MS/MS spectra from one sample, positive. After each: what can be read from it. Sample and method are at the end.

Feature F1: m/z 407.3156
strong (>30%): 179.106 [C11H15O2+]
medium (5-30%): 85.100 [C6H13+] 89.060 107.086 [C8H11+] 124.086 133.098 135.117 [C10H15+] 161.098 180.112 195.130
Annotation: C25H43O4+; most likely C25H42O4 as [M+H]+. No structure assigned. A better scan would help confirm this. RT = 23.2 min.
Structure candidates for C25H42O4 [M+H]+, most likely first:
- CCCCCCCCCCCCCC(=O)OC1CC(C)(C)C2=CC(=O)OC2(C)C1 (in silico) 0.15
- none of these 0.85

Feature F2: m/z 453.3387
strong (>30%): 83.050 [C5H7O+] 95.013 [C5H3O2+] 151.076 [C9H11O2+] 453.339 [precursor]
medium (5-30%): 95.085 [C7H11+] 109.102 [C8H13+] 133.087 189.166 203.178 [C15H23+] 379.269
Annotation: Tentative composition C30H45O3+. RT = 23.5 min

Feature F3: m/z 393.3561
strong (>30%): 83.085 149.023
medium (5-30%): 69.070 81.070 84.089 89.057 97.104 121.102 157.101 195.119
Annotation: By mass alone: 121.102 C9H13+, 83.085 C6H11+, 69.070 C5H9+. No confident formula. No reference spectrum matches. RT = 23.5 min

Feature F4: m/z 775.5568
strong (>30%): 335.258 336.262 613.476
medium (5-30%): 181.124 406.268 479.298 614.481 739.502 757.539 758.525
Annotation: Precursor loses NH3 to 758.525, H2O to 757.539. No confident formula. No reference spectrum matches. RT = 23.5 min

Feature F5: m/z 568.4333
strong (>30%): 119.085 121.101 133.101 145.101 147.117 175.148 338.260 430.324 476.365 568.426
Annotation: By mass alone: 147.117 C11H15+, 145.101 C11H13+, 133.101 C10H13+, 121.101 C9H13+, 119.085 C9H11+. No confident formula. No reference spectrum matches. RT = 23.7 min

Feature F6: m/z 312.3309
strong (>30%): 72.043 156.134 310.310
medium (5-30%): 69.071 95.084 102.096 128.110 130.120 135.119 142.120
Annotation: By mass alone: 72.043 C3H6NO+, 69.071 C5H9+. No confident formula. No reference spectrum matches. RT = 23.8 min

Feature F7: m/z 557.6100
strong (>30%): 81.070 [C6H9+] 83.084 [C6H11+] 85.102 [C6H13+] 95.086 [C7H11+] 97.101 [C7H13+] 109.101 [C8H13+] 111.116 [C8H15+] 123.118 [C9H15+] 125.134 137.132 [C10H17+]
Annotation: Tentative composition C40H77+. RT = 23.8 min

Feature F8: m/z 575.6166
strong (>30%): 71.085 [C5H11+] 83.085 [C6H11+] 85.100 [C6H13+] 95.087 [C7H11+] 97.101 [C7H13+] 99.116 [C7H15+] 109.101 [C8H13+] 111.116 [C8H15+] 125.134 557.603 [C40H77+]
Annotation: Tentative composition C40H79O+. This ion alone may not settle the call. RT = 23.8 min

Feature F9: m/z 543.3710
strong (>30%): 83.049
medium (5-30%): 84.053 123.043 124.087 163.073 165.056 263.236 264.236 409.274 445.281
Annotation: No confident formula. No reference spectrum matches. RT = 23.8 min

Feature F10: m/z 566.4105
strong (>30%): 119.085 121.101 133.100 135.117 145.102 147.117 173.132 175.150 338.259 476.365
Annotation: By mass alone: 147.117 C11H15+, 135.117 C10H15+, 121.101 C9H13+, 119.085 C9H11+. No confident formula. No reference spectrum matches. RT = 23.8 min

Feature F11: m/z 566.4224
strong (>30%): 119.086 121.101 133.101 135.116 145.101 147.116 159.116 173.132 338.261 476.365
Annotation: By mass alone: 173.132 C13H17+, 121.101 C9H13+. Formula candidates: C36H56NO4+ (96% of fragment height). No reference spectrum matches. RT = 23.9 min

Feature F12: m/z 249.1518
strong (>30%): 83.049 [C5H7O+] 95.013 [C5H3O2+]
medium (5-30%): 84.053 109.063 147.079 [C10H11O+] 151.076 [C9H11O2+]
weak (<5%): 81.033 [C5H5O+] 105.070 123.082 133.067
Annotation: C15H21O3+; most likely C15H20O3 as [M+H]+. No structure assigned. RT = 23.9 min.
Structure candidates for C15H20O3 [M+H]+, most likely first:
- Dehydrongaione, CC(C)=CC(=O)CC1(C)CCC(c2ccoc2)O1 0.15
- 1-(furan-3-yl)-4,8-dimethylnon-7-ene-1,6-dione, CC(C)=CC(=O)CC(C)CCC(=O)c1ccoc1 0.15
- CC(C)=CC(=O)C1C(C)CCC1(O)c1ccoc1 0.05
- none of these 0.65

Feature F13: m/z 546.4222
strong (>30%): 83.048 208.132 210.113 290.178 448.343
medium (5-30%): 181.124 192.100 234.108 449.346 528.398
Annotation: Formula candidates: C30H60NO5S+ (90% of fragment height). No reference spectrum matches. RT = 23.9 min

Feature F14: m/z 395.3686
strong (>30%): 81.071 [C6H9+] 95.085 [C7H11+] 97.101 [C7H13+] 107.086 [C8H11+] 133.102 [C10H13+] 145.102 [C11H13+] 147.117 [C11H15+] 159.117 [C12H15+] 173.132 [C13H17+] 395.367 [precursor]
Annotation: C29H47+; most likely C29H50O2 as [M+H-2H2O]+. No structure assigned. RT = 24.0 min

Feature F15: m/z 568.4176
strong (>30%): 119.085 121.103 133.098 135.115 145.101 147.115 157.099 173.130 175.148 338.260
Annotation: By mass alone: 145.101 C11H13+. No confident formula. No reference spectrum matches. RT = 24.1 min

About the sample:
Organisms in the study include: Myoporeae, Eremophila, Bontia daphnoides, Myoporum
Mass spectrometer: micrOTOF-Q II
Run details: material: leaf extract
Dataset: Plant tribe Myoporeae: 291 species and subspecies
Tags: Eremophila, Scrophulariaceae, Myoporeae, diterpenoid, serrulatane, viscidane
